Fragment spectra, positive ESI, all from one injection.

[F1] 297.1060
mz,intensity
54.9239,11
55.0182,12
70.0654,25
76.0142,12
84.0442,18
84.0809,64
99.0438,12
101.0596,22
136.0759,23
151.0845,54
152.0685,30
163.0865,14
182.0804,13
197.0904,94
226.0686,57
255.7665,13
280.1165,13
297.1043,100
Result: Best ion formula, uncertain: C11H18N2NaO6+. Another ion of the same compound would help confirm this. Estimated probability 0.77. Retention time: 28 s.
Peaks:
m/z 55.0182 C3H3O+
m/z 70.0654 C4H8N+
m/z 84.0442 C4H6NO+
m/z 84.0809 C5H10N+
m/z 99.0438 C5H7O2+
m/z 101.0596 C5H9O2+
m/z 136.0759 C8H10NO+
m/z 151.0845 C6H12N2NaO+
m/z 152.0685 C6H11NNaO2+
m/z 163.0865 C9H11N2O+
m/z 182.0804 C9H12NO3+
m/z 197.0904 C7H14N2NaO3+
m/z 226.0686 C8H13NNaO5+ (loss of C3H5NO)
m/z 297.1043 C11H18N2NaO6+ (precursor)

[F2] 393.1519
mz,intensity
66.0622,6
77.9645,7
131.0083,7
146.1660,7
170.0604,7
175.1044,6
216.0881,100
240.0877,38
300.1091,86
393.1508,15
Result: [M+H]+ of C16H20N6O6; best candidate, uncertain: COC(=O)NC(C(=O)OC)C(O)Cc1c(C)nc2n(C)c3nc[nH]c3c(=O)n12. Class: Carboxylic acids and derivatives. Estimated probability 0.63. Retention time: 146 s.
Structure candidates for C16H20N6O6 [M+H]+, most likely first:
63% COC(=O)NC(C(=O)OC)C(O)Cc1c(C)nc2n(C)c3nc[nH]c3c(=O)n12
3% COC(=O)NC(CC(O)c1c(C)nc2n(C)c3nc[nH]c3c(=O)n12)C(=O)OC (in silico)
34% other
Peaks:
m/z 131.0083 C3H3N2O4+
m/z 170.0604 C11H8NO+
m/z 216.0881 C10H10N5O+
m/z 240.0877 C12H10N5O+
m/z 300.1091 C14H14N5O3+ (loss of C2H7NO3)
m/z 393.1508 C16H21N6O6+ (precursor)

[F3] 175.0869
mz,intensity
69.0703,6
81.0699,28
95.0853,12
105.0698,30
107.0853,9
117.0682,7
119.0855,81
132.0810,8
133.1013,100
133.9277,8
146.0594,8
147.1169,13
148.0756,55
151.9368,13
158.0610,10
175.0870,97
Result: Best ion formula, uncertain: C10H11N2O+. Possibly formed in the source. Estimated probability 0.64. Retention time: 169 s.
Peaks:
m/z 81.0699 C6H9+ (loss of C4H2N2O)
m/z 105.0698 C8H9+ (loss of C2H2N2O)
m/z 107.0853 C8H11+ (loss of C2N2O)
m/z 119.0855 C9H11+ (loss of CN2O)
m/z 132.0810 C9H10N+ (loss of HNCO)
m/z 146.0594 C9H8NO+ (loss of CH3N)
m/z 148.0756 C9H10NO+ (loss of HCN)
m/z 158.0610 C10H8NO+ (loss of NH3)
m/z 175.0870 C10H11N2O+ (precursor)

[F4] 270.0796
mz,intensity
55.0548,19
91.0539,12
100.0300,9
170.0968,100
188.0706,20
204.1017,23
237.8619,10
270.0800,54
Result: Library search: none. Candidate ion formulas, none certain: C12H16NO4S+ (score 0.86, explains 81%). Top candidate: [M+H]+ of C12H15NO4S. Under C12H16NO4S+: assigned ions: 204.1017 C12H14NO2+, 188.0706 C11H10NO2+, 170.0968 C12H12N+, 91.0539 C7H7+, 55.0548 C4H7+. Retention time: 170 s.

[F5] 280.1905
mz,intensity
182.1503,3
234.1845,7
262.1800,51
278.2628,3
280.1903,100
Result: Likely formula C16H25NO3 ([M+H]+, ion C16H26NO3+). Estimated probability 0.82. Retention time: 208 s.
Structure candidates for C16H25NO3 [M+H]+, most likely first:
6% CC(C)C1C2C(=O)OC1C1(O)N(C)CC3CCC2C31C
4% CC1CC(=O)C23CCCN4CCCC2(O)C4(O)CC3C1
90% other
Peaks:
m/z 234.1845 C15H24NO+ (loss of CH2O2)
m/z 262.1800 C16H24NO2+ (loss of H2O)
m/z 280.1903 C16H26NO3+ (precursor)

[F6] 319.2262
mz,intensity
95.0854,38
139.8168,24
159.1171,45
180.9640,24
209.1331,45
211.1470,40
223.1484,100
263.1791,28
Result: Best ion formula, uncertain: C20H31O3+. Estimated probability 0.82. Retention time: 267 s.
Peaks:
m/z 95.0854 C7H11+
m/z 159.1171 C12H15+
m/z 223.1484 C17H19+ (loss of C3H12O3)

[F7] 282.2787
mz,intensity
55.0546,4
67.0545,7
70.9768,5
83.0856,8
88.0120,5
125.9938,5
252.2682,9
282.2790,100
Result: Likely formula C18H35NO ([M+H]+, ion C18H36NO+). Estimated probability 0.89. Retention time: 408 s.
Peaks:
m/z 55.0546 C4H7+
m/z 67.0545 C5H7+
m/z 83.0856 C6H11+
m/z 252.2682 C17H34N+ (loss of CH2O)
m/z 282.2790 C18H36NO+ (precursor)

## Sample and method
Source: Rattus norvegicus
Instrument: Q Exactive
Study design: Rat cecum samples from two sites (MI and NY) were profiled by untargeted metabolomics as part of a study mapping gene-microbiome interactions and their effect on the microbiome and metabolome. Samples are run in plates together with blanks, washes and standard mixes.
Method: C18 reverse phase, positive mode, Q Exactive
Material: cecum
Extract: 50% MeOH
Setting: site MI
Data set: CMI - SEED - Cecum Metabolomics
